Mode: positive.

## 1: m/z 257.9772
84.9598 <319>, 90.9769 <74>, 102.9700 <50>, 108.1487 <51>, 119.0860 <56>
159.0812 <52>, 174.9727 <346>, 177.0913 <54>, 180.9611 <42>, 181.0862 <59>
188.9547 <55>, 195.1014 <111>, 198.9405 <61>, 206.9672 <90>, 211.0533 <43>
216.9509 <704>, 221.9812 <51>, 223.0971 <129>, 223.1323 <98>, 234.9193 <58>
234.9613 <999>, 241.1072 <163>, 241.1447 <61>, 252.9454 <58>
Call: Likely inorganic or metal-containing ion. Estimated probability 0.80. Elutes at 0.6 min.

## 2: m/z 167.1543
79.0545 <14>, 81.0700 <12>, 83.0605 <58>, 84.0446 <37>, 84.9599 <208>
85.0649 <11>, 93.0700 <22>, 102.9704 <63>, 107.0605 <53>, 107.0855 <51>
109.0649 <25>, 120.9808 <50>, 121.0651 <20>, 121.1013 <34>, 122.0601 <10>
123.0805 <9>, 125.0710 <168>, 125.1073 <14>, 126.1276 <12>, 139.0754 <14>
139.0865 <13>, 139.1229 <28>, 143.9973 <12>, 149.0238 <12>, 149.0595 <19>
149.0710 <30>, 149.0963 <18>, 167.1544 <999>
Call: Ion formula probably C10H19N2+. The call may need more than this one scan. Elutes at 0.5 min.

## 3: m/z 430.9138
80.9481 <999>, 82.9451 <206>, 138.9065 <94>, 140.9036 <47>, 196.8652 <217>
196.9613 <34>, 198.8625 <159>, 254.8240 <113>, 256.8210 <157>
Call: Likely inorganic or metal-containing ion. Estimated probability 0.80. Elutes at 0.6 min.

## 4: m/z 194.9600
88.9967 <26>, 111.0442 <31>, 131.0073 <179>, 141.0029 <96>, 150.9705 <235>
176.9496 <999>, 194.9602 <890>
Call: Mass differences fit H2O to 176.9496, CO2 to 150.9705. Elutes at 0.1 min.

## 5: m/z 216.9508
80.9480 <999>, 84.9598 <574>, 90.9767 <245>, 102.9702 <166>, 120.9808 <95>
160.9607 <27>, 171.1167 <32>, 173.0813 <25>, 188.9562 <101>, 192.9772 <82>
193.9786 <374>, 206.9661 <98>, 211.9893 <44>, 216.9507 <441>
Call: Likely inorganic or metal-containing ion. Estimated probability 0.80. Elutes at 0.6 min.

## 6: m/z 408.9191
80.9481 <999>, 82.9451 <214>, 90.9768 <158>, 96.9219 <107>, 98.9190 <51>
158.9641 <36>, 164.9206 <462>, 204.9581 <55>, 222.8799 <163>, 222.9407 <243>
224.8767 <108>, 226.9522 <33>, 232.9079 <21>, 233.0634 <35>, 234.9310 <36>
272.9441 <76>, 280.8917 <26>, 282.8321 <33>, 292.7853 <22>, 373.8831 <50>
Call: Likely inorganic or metal-containing ion. Estimated probability 0.80. Elutes at 0.6 min.

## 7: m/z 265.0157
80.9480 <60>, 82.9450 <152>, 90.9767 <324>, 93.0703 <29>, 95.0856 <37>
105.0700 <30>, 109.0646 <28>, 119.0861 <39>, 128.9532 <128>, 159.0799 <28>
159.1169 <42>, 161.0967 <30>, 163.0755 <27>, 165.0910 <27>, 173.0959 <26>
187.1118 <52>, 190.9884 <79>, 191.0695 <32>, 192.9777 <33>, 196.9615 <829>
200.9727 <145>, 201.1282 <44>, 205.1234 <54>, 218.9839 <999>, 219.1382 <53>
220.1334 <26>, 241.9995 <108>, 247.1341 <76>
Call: Likely inorganic or metal-containing ion. A better scan would help confirm this. Estimated probability 0.78. Elutes at 0.6 min.

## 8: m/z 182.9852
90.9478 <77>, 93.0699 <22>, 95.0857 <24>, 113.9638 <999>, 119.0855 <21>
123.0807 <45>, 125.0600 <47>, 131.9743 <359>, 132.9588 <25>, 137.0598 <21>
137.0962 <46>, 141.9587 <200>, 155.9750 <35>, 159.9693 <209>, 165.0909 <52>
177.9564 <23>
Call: Likely iron adduct ion: FeC5H7N2O2+. A better scan would help confirm this. Estimated probability 0.92. Elutes at 0.5 min.

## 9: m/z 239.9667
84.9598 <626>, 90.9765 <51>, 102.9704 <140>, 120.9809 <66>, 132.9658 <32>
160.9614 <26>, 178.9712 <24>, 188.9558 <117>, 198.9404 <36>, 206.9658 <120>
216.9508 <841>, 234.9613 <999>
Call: Likely inorganic or metal-containing ion. Estimated probability 0.80. Elutes at 0.6 min.

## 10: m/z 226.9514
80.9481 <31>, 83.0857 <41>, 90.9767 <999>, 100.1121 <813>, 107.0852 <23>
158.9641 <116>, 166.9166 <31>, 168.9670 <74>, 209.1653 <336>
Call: Likely salt cluster ion: C3H3O6Na4+. A better scan would help confirm this. Estimated probability 0.95. Elutes at 0.6 min.

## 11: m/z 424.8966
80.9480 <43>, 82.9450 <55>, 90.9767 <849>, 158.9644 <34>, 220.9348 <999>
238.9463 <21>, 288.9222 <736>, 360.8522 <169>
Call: Likely inorganic or metal-containing ion. A better scan would help confirm this. Estimated probability 0.78. Elutes at 0.6 min.

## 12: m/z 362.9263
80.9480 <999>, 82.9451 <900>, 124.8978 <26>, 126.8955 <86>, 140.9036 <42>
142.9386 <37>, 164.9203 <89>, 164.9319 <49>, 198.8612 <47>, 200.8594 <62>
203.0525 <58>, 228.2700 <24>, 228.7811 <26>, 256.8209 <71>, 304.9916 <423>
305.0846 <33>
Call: Likely inorganic or metal-containing ion. Estimated probability 0.80. Elutes at 0.6 min.

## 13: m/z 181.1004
93.0700 <21>, 96.9952 <116>, 107.0855 <33>, 111.9683 <47>, 120.0476 <93> <C4H10NOS+ loss of C2H7NO>
121.1013 <41>, 135.0805 <33>, 138.0583 <62> <C4H12NO2S+ loss of C2H5N>, 145.0793 <224> <C6H13N2S+ loss of 2 H2O>, 146.0633 <999> <C6H12NOS+ loss of H2O + NH3>
163.0894 <59> <C6H15N2OS+ loss of H2O>, 164.0738 <862> <C6H14NO2S+ loss of NH3>, 181.0999 <253> <C6H17N2O2S+ (precursor)>
Call: Likely formula C6H16N2O2S ([M+H]+, ion C6H17N2O2S+). Estimated probability 0.77. Elutes at 0.6 min.

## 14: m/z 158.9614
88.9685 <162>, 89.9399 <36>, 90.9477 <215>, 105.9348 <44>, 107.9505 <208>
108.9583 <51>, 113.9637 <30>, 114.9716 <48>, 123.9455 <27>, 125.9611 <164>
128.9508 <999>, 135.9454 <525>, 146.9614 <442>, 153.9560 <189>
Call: Likely inorganic or metal-containing ion. Estimated probability 0.80. Elutes at 0.5 min.

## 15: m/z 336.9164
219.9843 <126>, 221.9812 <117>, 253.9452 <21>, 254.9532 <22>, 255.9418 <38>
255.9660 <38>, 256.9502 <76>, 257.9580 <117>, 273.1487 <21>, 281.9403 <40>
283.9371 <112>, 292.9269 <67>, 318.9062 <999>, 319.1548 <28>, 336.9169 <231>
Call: Likely inorganic or metal-containing ion. Estimated probability 0.80. Elutes at 0.1 min.

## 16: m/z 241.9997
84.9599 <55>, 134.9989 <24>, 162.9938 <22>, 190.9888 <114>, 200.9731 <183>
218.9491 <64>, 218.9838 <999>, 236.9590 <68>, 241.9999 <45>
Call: Likely inorganic or metal-containing ion. Estimated probability 0.80. Elutes at 0.6 min.

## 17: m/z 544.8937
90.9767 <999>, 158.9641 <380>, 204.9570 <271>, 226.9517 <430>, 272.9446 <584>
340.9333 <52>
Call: Likely inorganic or metal-containing ion. Estimated probability 0.80. Elutes at 0.6 min.

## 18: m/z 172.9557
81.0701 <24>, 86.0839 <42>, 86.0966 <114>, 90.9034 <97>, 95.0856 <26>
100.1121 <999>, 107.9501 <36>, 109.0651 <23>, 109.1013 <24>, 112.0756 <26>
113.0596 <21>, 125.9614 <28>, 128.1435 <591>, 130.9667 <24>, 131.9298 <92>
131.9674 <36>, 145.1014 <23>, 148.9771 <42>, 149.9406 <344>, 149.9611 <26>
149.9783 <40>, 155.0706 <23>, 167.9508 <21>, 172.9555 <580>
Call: Unknown. Elutes at 0.5 min.

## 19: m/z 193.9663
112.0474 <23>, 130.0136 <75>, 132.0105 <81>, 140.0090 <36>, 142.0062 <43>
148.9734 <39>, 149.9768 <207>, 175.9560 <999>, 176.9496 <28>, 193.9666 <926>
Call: Likely iron adduct ion: FeC7H6O3+. Estimated probability 0.83. Elutes at 0.1 min.

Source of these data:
Source given for the study: environmental samples
Instrument: Q Exactive
Preparation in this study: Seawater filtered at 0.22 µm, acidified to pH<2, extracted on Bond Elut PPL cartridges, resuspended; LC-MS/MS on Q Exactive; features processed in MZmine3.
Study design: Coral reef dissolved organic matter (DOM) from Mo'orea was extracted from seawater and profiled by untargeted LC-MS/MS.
Method: Q Exactive LC-MS/MS, PPL extract
Setting: coral reef, Mo'orea
Material: seawater DOM (PPL extract)
Dataset: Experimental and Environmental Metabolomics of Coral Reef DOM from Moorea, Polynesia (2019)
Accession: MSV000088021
